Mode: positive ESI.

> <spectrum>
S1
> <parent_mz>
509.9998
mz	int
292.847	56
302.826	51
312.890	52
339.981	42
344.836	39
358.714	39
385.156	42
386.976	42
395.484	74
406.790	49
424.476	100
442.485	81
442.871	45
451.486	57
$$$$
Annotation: Likely inorganic or metal-containing ion. (p = 0.65). RT = 12.3 min

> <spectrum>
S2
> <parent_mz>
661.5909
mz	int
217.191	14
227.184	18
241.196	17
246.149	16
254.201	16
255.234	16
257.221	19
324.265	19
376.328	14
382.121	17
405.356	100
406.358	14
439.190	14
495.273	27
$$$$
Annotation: Ion formula probably C46H77O2+. Much of the strong signal is not assigned to this ion. RT = 11.0 min

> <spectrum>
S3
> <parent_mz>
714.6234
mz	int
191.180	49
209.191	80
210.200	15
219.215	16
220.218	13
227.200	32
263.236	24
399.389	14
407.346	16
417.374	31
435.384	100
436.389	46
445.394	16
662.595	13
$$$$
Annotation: The ion is C42H84NO7+. Another ion of the same compound would help confirm this. (p = 0.90). RT = 10.6 min.
Assigned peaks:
- 662.595 = C38H80NO7+ loss of C4H4
- 263.236 = C18H31O+
- 227.200 = C14H27O2+
- 209.191 = C14H25O+
- 191.180 = C14H23+

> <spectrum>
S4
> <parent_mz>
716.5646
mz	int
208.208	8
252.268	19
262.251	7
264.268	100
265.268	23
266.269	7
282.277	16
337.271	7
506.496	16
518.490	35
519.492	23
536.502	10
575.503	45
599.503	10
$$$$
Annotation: Probably HexCer 34:1;O3, C40H77NO9, as [M+H]+. (p = 0.74). RT = 9.8 min.
Assigned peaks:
- 599.503 = C39H67O4+ loss of CH11NO5
- 575.503 = C37H67O4+ loss of C3H11NO5
- 536.502 = C34H66NO3+ loss of C6H12O6
- 519.492 = C38H63+ loss of C2H15NO9
- 264.268 = C18H34N+
- 252.268 = C17H34N+

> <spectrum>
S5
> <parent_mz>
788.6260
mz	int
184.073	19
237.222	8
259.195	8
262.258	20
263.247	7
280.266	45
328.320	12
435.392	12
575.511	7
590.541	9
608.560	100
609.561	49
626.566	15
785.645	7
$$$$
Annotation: C44H86NO10+; most likely C44H85NO10 as [M+H]+. No structure assigned. Class: Fatty Acyls. (p = 0.79). RT = 10.3 min.
Assigned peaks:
- 608.560 = C38H74NO4+ loss of C6H12O6
- 328.320 = C20H42NO2+
- 237.222 = C16H29O+
- 184.073 = C9H12O4+•

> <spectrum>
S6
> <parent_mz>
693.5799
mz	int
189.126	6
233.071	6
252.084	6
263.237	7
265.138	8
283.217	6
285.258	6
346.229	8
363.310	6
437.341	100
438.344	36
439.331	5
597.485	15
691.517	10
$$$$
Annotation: Ion formula probably C46H77O4+. This scan alone may not settle the call. (p = 0.87). RT = 11.3 min.
Assigned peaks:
- 597.485 = C39H65O4+ loss of C7H12
- 437.341 = C30H45O2+
- 285.258 = C21H33+
- 263.237 = C18H31O+

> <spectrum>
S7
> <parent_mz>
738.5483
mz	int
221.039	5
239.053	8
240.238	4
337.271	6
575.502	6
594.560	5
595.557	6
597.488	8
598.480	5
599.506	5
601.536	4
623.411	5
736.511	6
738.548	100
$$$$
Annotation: Tentatively the lipid HexCer 34:1;O3 (C40H77NO9, [M+Na]+). Another ion of the same compound would help confirm this. (p = 0.69). RT = 9.8 min.
Assigned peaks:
- 738.548 = precursor
- 623.411 = C33H60NaO9+ loss of C7H17N
- 597.488 = C39H65O4+ loss of CH12NNaO5
- 337.271 = C19H38NaO3+
- 239.053 = C9H12NaO6+

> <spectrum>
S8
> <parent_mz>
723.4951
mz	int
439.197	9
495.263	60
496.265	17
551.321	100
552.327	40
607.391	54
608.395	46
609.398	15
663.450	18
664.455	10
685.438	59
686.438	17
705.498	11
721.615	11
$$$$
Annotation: Ion formula probably C39H73NaO8P+. This scan alone may not settle the call. Much of the strong signal is not assigned to this ion. RT = 11.4 min

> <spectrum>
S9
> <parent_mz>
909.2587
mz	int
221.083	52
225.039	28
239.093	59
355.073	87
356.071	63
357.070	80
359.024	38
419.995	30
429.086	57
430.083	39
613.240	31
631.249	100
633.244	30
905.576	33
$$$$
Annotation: Likely siloxane background ion. This scan alone may not settle the call. (p = 0.93). RT = 11.8 min

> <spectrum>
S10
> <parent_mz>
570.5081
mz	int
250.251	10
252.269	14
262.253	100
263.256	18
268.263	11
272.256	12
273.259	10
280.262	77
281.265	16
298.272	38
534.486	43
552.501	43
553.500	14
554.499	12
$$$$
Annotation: C34H68NO5+; most likely C34H67NO5 as [M+H]+. No structure assigned. (p = 0.93). RT = 9.9 min.
Assigned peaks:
- 552.501 = C34H66NO4+ loss of H2O
- 534.486 = C34H64NO3+ loss of 2 H2O
- 280.262 = C18H34NO+
- 273.259 = C20H33+
- 268.263 = C17H34NO+
- 262.253 = C18H32N+
- 252.269 = C17H34N+

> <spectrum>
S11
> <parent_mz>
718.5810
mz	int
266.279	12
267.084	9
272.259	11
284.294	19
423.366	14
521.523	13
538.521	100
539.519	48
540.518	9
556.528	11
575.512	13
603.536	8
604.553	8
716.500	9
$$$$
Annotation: C40H80NO9+; most likely C40H79NO9 as [M+H]+. No structure assigned. (p = 0.92). RT = 10.0 min.
Assigned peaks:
- 604.553 = C35H74NO6+ loss of C5H6O3
- 603.536 = C39H71O4+ loss of CH9NO5
- 556.528 = C34H70NO4+ loss of C6H10O5
- 539.519 = C38H67O+ loss of C2H13NO8
- 538.521 = C34H68NO3+ loss of C6H12O6
- 284.294 = C18H38NO+
- 272.259 = C16H34NO2+

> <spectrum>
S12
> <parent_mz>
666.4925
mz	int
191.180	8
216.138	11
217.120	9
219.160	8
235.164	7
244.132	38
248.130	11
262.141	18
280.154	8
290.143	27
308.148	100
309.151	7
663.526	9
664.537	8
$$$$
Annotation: Ion formula probably C38H68NO8+. Another ion of the same compound would help confirm this. (p = 0.75). RT = 9.8 min.
Assigned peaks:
- 308.148 = C16H22NO5+
- 280.154 = C15H22NO4+
- 244.132 = C15H18NO2+
- 219.160 = C11H23O4+
- 216.138 = C14H18NO+

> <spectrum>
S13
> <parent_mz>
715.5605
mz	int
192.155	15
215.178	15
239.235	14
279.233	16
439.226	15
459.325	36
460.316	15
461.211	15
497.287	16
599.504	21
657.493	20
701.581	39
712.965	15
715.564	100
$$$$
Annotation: Ion formula probably C46H76NaO4+. This scan alone may not settle the call. Much of the strong signal is not assigned to this ion. RT = 11.3 min

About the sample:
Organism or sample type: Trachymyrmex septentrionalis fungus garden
Instrument: maXis
Study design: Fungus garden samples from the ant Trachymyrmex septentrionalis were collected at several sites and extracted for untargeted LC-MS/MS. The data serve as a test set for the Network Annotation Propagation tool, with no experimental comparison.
Extract: dichloromethane/methanol
Method: C18 reversed phase, ESI, maXis Q-TOF
Material: fungus garden
Study: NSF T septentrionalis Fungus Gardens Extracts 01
